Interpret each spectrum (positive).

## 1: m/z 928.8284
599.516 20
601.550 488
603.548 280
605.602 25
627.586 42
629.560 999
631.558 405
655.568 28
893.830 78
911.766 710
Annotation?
The ion is C59H110NO6+. This scan alone may not settle the call. RT 1687 s.

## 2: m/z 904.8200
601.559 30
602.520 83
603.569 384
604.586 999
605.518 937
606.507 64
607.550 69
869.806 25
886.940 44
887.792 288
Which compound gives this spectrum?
Tentative composition C57H108NO6+. The selected precursor is its M+2 isotope peak. RT 1688 s.

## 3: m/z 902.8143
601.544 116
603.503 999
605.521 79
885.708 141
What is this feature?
The ion is C57H108NO6+. This scan alone may not settle the call. RT 1690 s.

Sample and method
Organism: Homo sapiens
Acquired on: LTQ Velos ETD
Study design: Plasma lipidomics (LC-MS/MS) and metabolomics of patients with undiagnosed diseases and their family members, compared with a reference population of healthy individuals. Runs include blanks and NIST plasma and pooled QC samples across batches.
Material: blood plasma
Method: LC-MS/MS lipidomics, positive mode
Clinical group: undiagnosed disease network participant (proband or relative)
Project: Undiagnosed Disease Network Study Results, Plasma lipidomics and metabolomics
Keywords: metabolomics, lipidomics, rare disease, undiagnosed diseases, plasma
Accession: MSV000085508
